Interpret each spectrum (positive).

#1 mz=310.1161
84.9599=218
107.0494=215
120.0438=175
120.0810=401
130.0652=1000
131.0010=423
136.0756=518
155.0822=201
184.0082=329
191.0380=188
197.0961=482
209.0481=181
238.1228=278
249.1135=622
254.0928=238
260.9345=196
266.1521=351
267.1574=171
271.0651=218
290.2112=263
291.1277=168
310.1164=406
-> Composition C15H17N3NaO3+; not identified further. This ion alone may not settle the call. It comes off at 9.4 min.

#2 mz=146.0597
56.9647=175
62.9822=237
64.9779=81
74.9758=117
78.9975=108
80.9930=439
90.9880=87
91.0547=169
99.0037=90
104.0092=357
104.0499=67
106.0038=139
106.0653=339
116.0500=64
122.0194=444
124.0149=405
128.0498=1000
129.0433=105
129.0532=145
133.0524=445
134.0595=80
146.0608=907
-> Composition C9H8NO+; not identified further. It comes off at 9.5 min.

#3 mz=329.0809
70.0652=26
84.9597=32
245.1287=81
283.0760=349 <C20H11O2+ (loss of CH2O2)>
284.0797=60
301.0866=1000 <C20H13O3+ (loss of CO)>
302.0905=134
303.0907=25
303.1195=21
319.0972=451
320.1012=72
-> Ion formula probably C21H13O4+. (p = 0.63). It comes off at 9.6 min.

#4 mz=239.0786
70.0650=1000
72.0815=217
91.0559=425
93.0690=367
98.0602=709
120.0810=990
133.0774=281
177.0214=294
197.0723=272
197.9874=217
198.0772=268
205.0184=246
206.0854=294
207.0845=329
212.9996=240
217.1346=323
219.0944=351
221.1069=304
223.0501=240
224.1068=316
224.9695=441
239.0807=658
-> Composition C12H12N2NaO2+; not identified further. This ion alone may not settle the call. It comes off at 9.7 min.

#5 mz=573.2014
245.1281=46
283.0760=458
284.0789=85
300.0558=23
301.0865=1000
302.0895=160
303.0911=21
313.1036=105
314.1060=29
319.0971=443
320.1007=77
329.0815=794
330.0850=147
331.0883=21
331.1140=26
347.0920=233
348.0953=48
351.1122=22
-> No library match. Tentative formulas, best first: C27H33N4O8S+, score 0.09. It comes off at 9.7 min.

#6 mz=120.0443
65.0385=876 <C5H5+ (loss of C2HNO)>
66.0347=20
66.0415=66
72.0810=64
77.0387=35
78.9847=139
91.0546=104
92.0497=1000 <C6H6N+ (loss of CO)>
93.0533=66
96.9955=108
103.0542=196
105.0448=74
118.0647=29
120.0448=130 <precursor>
-> Likely formula C7H7NO2 ([M+H-H2O]+, ion C7H6NO+). A better scan would help confirm this. (p = 0.77). It comes off at 9.8 min.
Candidates for C7H7NO2 [M+H-H2O]+, with the chance of each: 2-Aminobenzoic acid, Nc1ccccc1C(=O)O (0.44); 2-Pyridylacetic acid, O=C(O)Cc1ccccn1 (0.04); not listed (0.52)

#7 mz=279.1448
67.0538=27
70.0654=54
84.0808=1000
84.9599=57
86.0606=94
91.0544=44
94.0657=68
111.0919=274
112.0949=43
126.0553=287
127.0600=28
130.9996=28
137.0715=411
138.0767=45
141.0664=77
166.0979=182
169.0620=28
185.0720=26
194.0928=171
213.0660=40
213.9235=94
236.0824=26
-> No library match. Tentative formulas, best first: C13H19N4O3+, score 0.50. By mass alone: 166.0979 C8H12N3O+, 141.0664 C6H9N2O2+, 137.0715 C7H9N2O+, 126.0553 C6H8NO2+, 111.0919 C6H11N2+, 94.0657 C6H8N+, 86.0606 C4H8NO+, 84.0808 C5H10N+, 70.0654 C4H8N+. Possible markers: 84.0808 (lysine or pipecolate immonium). It comes off at 10.0 min.

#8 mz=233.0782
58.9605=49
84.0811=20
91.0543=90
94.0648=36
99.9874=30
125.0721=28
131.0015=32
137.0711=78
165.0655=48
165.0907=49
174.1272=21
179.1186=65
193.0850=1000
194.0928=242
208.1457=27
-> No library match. Formula: undetermined. By mass alone: 137.0711 C7H9N2O+, 91.0543 C7H7+. It comes off at 10.0 min.

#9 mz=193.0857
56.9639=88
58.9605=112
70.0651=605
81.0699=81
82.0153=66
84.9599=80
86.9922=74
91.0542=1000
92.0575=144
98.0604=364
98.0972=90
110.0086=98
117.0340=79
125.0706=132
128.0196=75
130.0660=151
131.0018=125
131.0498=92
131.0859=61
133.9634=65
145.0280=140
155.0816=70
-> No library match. Formula: undetermined. By mass alone: 131.0859 C10H11+, 130.0660 C9H8N+, 98.0604 C5H8NO+, 91.0542 C7H7+, 81.0699 C6H9+, 70.0651 C4H8N+. Possible markers: 130.0660 (indole methylene), 91.0542 (benzyl or tropylium), 70.0651 (proline immonium). It comes off at 10.1 min.

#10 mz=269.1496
68.0493=726 <C4H6N+>
69.0528=51
70.0656=202 <C4H8N+ (loss of C9H13NO4)>
86.0964=1000 <C5H12N+ (loss of C8H9NO4)>
87.0997=34
96.0441=57 <C5H6NO+ (loss of C8H15NO3)>
124.1120=102 <C8H14N+ (loss of C5H7NO4)>
130.0654=69 <C9H8N+ (loss of C4H13NO4)>
142.1234=43 <C8H16NO+ (loss of C5H5NO3)>
153.1395=211 <C9H17N2+ (loss of C4H4O4)>
181.1344=264 <C10H17N2O+ (loss of C3H4O3)>
182.1391=32
183.0931=35
209.1283=65 <C11H17N2O2+ (loss of C2H4O2)>
211.0871=61
227.1395=47 <C11H19N2O3+ (loss of C2H2O)>
235.0872=76
240.1130=35
251.0815=148
253.0970=104
267.0757=31
267.2313=39
-> Ion formula probably C13H21N2O4+. Likely class: Carboxylic acids and derivatives. (p = 0.59). It comes off at 10.3 min.

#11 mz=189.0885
55.9346=89
67.0548=83 <C5H7+ (loss of C5H7NaO2)>
70.0654=97
79.0546=90 <C6H7+ (loss of C4H7NaO2)>
81.0703=83 <C6H9+ (loss of C4H5NaO2)>
91.0541=377 <C7H7+ (loss of C3H7NaO2)>
97.9696=71
98.0968=69
109.0651=1000 <C7H9O+ (loss of C3H5NaO)>
116.0616=96
117.0703=378 <C9H9+ (loss of CH5NaO2)>
118.9423=185
119.9506=70
121.9665=74
125.0714=66
128.9388=129
130.0655=381
144.0579=159
145.0649=166
145.1010=154
173.0713=73
174.0781=128
-> Ion formula probably C10H14NaO2+. (p = 0.85). It comes off at 10.3 min.
Candidates for C10H14O2 [M+Na]+, with the chance of each: 6-Pentyl-2H-pyran-2-one, CCCCCc1cccc(=O)o1 (0.07); Perilla ketone, CC(C)CCC(=O)c1ccoc1 (0.05); not listed (0.88)

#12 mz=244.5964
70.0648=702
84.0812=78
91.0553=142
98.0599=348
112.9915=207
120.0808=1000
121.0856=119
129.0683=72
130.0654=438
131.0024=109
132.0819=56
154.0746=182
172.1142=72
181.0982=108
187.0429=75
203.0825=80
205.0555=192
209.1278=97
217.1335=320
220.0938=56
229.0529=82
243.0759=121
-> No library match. Formula: undetermined. It comes off at 10.3 min.

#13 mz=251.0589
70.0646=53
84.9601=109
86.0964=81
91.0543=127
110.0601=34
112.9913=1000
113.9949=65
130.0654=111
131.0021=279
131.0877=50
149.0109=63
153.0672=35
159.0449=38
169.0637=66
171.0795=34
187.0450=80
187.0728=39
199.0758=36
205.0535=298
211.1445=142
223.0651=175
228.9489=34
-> Probably not a sample metabolite as such: calcium adduct ion, CaC12H14NONa+. (p = 0.51). It comes off at 10.3 min.

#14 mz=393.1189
130.0650=28
290.0930=1000 <C17H12N3O2+ (loss of C3H5NO3)>
291.0960=183
292.0995=28
303.1246=60 <C18H15N4O+ (loss of C2H2O4)>
342.1308=26
346.1157=22
347.1153=56 <C19H15N4O3+ (loss of CH2O2)>
352.1142=23
375.1093=210 <C20H15N4O4+ (loss of H2O)>
376.1122=59
-> Ion formula probably C20H17N4O5+. (p = 0.65). It comes off at 10.4 min.

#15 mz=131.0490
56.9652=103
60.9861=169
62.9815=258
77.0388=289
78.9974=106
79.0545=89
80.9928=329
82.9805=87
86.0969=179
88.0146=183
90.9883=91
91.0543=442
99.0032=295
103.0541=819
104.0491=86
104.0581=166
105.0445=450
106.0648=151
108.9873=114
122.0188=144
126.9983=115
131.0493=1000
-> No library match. Formula: undetermined. Mass differences fit CO to 103.0541. By mass alone: 103.0541 C8H7+, 91.0543 C7H7+, 79.0545 C6H7+, 77.0388 C6H5+. Possible markers: 91.0543 (benzyl or tropylium). It comes off at 10.4 min.

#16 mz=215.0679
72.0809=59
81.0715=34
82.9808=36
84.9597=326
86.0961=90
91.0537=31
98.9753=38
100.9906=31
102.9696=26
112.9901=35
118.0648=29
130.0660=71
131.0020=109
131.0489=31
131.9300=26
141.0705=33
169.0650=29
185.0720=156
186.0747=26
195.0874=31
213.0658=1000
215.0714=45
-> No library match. Formula: undetermined. By mass alone: 86.0961 C5H12N+, 72.0809 C4H10N+. It comes off at 10.5 min.

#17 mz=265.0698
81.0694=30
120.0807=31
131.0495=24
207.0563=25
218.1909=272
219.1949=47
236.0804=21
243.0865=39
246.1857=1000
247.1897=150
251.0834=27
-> Composition C12H10N4NaO2+; not identified further. This ion alone may not settle the call. Some main peaks are unassigned, so the spectrum may be mixed. It comes off at 10.6 min.

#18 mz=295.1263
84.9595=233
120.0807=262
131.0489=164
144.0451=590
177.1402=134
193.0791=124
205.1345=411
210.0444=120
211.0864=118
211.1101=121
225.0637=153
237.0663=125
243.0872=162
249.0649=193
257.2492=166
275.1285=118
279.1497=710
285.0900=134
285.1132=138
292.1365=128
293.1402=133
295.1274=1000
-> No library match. Formula: undetermined. By mass alone: 120.0807 C8H10N+. Possible markers: 120.0807 (phenylalanine immonium). It comes off at 10.7 min.

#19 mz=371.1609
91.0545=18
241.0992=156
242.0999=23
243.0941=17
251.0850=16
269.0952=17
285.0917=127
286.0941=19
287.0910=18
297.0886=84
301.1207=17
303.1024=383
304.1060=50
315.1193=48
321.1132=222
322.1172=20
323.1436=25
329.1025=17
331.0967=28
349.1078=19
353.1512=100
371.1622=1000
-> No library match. Tentative formulas, best first: C15H28N2NaO5S+, score 0.44. Mass differences fit H2O to 353.1512. It comes off at 10.7 min.

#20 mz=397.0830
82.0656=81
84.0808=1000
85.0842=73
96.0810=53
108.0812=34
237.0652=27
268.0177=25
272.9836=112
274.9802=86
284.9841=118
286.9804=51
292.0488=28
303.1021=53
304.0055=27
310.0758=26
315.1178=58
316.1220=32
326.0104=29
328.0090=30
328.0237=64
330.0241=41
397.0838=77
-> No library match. Formula: undetermined. By mass alone: 96.0810 C6H10N+, 84.0808 C5H10N+, 82.0656 C5H8N+. Possible markers: 84.0808 (lysine or pipecolate immonium). It comes off at 10.8 min.

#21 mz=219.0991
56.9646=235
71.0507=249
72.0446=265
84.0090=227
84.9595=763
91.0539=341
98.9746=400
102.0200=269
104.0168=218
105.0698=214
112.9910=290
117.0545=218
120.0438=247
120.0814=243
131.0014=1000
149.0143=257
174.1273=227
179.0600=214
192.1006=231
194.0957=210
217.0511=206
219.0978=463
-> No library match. Formula: undetermined. By mass alone: 117.0545 C5H9O3+, 105.0698 C8H9+, 91.0539 C7H7+, 72.0446 C3H6NO+. Possible markers: 91.0539 (benzyl or tropylium). It comes off at 10.8 min.

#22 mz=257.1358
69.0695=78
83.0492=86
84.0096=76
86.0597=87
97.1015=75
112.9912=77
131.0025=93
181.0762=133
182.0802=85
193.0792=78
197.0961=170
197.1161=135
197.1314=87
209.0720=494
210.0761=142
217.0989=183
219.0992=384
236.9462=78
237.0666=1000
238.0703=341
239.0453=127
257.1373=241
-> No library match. Formula: undetermined. Mass differences fit C2H4O2 to 197.1161. By mass alone: 97.1015 C7H13+, 86.0597 C4H8NO+, 69.0695 C5H9+. It comes off at 10.9 min.

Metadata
Organism or sample type: Pseudomonas aurantiaca
Acquired on: maXis
Preparation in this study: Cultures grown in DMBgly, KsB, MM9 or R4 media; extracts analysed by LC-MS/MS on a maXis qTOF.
Strain: PB-St2
Medium: KsB
Dataset: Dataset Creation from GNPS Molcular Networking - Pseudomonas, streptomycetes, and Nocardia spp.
